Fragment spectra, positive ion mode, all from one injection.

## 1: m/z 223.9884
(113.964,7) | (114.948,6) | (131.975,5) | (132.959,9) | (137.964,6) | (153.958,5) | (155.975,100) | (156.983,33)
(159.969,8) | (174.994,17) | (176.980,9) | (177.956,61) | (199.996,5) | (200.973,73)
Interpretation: Reads as inorganic or metal-containing ion. Estimated probability 0.80. Retention time: 9.6 min.

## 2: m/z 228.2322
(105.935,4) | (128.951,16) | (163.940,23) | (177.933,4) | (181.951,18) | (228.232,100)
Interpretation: Best ion formula, uncertain: C14H30NO+. The call may need more than this one scan. Retention time: 9.6 min.

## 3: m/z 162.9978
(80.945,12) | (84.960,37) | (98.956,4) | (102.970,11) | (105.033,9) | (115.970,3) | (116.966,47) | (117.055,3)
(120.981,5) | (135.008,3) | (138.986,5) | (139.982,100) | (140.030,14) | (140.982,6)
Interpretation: Reads as inorganic or metal-containing ion. A better scan would help confirm this. Estimated probability 0.78. Retention time: 9.6 min.

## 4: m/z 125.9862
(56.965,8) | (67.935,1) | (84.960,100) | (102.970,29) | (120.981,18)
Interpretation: Likely calcium adduct ion: CaC3H4NO2+. Estimated probability 0.65. Retention time: 9.7 min.

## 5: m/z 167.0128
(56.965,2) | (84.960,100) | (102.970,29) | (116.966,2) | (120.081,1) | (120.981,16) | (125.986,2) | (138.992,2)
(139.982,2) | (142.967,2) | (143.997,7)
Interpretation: Reads as inorganic or metal-containing ion. Estimated probability 0.80. Retention time: 9.7 min.

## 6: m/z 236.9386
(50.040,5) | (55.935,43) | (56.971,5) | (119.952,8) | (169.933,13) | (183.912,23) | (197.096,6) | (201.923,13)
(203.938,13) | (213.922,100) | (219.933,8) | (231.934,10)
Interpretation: Reads as inorganic or metal-containing ion. Estimated probability 0.80. Retention time: 9.7 min.

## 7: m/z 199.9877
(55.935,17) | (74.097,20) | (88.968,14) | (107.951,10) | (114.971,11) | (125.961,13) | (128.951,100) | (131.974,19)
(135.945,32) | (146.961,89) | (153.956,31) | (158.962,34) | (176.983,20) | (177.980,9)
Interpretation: Reads as inorganic or metal-containing ion. Estimated probability 0.80. Retention time: 9.7 min.

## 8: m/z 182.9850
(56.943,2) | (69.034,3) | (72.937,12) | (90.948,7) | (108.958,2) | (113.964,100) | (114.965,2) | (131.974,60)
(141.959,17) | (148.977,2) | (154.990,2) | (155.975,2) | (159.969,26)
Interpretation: Reads as inorganic or metal-containing ion. Estimated probability 0.80. Retention time: 9.7 min.

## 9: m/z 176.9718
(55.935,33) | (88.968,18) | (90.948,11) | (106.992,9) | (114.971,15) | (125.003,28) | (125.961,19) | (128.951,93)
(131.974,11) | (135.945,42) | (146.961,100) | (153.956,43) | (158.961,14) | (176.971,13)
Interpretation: Reads as inorganic or metal-containing ion. Estimated probability 0.80. Retention time: 9.8 min.

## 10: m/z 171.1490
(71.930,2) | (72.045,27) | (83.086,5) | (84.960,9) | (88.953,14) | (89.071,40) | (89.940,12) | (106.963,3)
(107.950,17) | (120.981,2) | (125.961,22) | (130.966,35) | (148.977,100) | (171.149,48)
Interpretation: Best ion formula, uncertain: C9H19N2O+. Much of the strong signal is not assigned to this ion. Retention time: 9.8 min.

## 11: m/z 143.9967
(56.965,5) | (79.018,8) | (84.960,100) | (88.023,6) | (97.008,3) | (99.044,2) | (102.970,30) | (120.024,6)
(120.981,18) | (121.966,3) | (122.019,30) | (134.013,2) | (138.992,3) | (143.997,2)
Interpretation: Reads as inorganic or metal-containing ion. A better scan would help confirm this. Estimated probability 0.78. Retention time: 9.8 min.

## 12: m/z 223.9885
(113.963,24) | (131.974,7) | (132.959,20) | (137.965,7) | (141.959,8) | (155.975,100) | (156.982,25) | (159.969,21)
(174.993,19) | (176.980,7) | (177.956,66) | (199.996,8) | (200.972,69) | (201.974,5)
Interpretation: Reads as inorganic or metal-containing ion. Estimated probability 0.80. Retention time: 9.8 min.

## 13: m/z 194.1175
(58.066,16) = C3H8N+ | (59.050,1) | (107.049,2) = C7H7O+ (loss of C4H9NO) | (135.044,56) = C8H7O2+ (loss of C3H9N) | (136.048,1) | (138.066,1) | (170.973,1) | (194.118,100) = precursor
Interpretation: Tentatively (4-carboxyphenyl)methyl-trimethylazanium, C[N+](C)(C)Cc1ccc(C(=O)O)cc1 or a related isomer (C11H16NO2, [M]+). Estimated probability 0.52. Retention time: 9.9 min.
Ranked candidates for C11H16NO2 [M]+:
(4-carboxyphenyl)methyl-trimethylazanium, C[N+](C)(C)Cc1ccc(C(=O)O)cc1 (0.42)
(3-carboxyphenyl)methyl-trimethylazanium, C[N+](C)(C)Cc1cccc(C(=O)O)c1 (0.06)
none of these (0.52)

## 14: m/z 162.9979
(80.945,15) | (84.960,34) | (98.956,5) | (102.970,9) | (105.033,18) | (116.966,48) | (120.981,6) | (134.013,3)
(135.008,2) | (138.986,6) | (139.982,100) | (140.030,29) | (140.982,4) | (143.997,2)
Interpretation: Reads as inorganic or metal-containing ion. A better scan would help confirm this. Estimated probability 0.78. Retention time: 9.9 min.

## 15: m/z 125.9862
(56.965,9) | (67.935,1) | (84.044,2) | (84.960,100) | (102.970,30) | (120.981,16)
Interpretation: Likely calcium adduct ion: CaC3H4NO2+. Estimated probability 0.65. Retention time: 9.9 min.

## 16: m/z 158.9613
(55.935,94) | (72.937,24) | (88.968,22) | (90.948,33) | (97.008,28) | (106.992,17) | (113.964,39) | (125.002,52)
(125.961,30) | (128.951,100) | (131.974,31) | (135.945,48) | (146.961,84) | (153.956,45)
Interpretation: Reads as inorganic or metal-containing ion. Estimated probability 0.80. Retention time: 9.9 min.

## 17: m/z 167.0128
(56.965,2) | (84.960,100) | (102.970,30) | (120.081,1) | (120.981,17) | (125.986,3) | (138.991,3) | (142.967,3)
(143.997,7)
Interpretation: Reads as inorganic or metal-containing ion. Estimated probability 0.80. Retention time: 9.9 min.

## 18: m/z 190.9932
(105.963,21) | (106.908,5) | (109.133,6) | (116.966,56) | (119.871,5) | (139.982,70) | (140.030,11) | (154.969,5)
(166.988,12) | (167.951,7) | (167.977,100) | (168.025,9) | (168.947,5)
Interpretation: Reads as inorganic or metal-containing ion. Estimated probability 0.80. Retention time: 9.9 min.

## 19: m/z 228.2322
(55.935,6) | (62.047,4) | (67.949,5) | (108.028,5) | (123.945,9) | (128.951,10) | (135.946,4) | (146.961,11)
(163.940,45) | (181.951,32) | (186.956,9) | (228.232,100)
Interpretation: Reads as inorganic or metal-containing ion. Estimated probability 0.80. Retention time: 9.9 min.

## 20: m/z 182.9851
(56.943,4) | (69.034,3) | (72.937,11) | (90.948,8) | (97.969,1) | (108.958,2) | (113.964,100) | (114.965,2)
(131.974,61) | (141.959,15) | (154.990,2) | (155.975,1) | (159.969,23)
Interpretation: Reads as inorganic or metal-containing ion. Estimated probability 0.80. Retention time: 10.0 min.

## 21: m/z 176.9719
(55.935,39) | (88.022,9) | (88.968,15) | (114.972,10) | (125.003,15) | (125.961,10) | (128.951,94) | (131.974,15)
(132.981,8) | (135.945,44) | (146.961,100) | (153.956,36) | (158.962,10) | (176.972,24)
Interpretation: Reads as inorganic or metal-containing ion. Estimated probability 0.80. Retention time: 10.0 min.

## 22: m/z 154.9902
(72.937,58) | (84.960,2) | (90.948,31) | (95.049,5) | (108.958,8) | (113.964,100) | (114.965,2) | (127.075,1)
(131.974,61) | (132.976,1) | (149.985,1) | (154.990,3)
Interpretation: Reads as inorganic or metal-containing ion. Estimated probability 0.80. Retention time: 10.1 min.

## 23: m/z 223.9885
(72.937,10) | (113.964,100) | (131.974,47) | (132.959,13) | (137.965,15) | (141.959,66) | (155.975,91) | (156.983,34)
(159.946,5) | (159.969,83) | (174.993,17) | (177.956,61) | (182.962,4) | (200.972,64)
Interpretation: Reads as inorganic or metal-containing ion. Estimated probability 0.80. Retention time: 10.1 min.

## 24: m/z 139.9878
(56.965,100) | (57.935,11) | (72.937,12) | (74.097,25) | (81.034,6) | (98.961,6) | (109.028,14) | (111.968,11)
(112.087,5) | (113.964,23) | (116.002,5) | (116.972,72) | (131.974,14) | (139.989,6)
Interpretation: Reads as inorganic or metal-containing ion. A better scan would help confirm this. Estimated probability 0.78. Retention time: 10.1 min.

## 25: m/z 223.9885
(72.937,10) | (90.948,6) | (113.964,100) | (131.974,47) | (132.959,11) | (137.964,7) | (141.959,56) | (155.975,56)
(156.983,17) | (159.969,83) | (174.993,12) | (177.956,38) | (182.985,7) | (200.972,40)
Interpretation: Reads as inorganic or metal-containing ion. Estimated probability 0.80. Retention time: 10.4 min.

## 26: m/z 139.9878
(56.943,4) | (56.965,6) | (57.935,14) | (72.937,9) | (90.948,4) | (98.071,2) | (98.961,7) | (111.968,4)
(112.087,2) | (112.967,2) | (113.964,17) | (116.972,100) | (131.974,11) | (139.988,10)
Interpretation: Reads as inorganic or metal-containing ion. Estimated probability 0.80. Retention time: 10.4 min.

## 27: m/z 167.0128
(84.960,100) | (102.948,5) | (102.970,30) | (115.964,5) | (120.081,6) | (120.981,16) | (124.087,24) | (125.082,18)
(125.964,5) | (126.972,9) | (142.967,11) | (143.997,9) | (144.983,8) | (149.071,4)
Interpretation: Reads as inorganic or metal-containing ion. Estimated probability 0.80. Retention time: 10.4 min.

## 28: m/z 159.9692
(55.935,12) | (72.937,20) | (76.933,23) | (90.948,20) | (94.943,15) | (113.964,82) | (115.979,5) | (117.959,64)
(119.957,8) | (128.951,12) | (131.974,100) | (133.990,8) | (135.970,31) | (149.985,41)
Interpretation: Reads as inorganic or metal-containing ion. Estimated probability 0.80. Retention time: 10.4 min.

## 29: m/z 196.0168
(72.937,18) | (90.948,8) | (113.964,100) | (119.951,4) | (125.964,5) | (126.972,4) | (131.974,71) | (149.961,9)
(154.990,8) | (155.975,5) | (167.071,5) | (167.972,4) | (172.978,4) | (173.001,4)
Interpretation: Reads as inorganic or metal-containing ion. Estimated probability 0.80. Retention time: 10.5 min.

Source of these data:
Acquired on: Q Exactive
Study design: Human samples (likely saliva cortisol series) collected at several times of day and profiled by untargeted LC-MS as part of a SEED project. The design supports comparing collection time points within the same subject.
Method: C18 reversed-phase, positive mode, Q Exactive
Run type: blank
Project: SEED - - part 1 Jan 2018
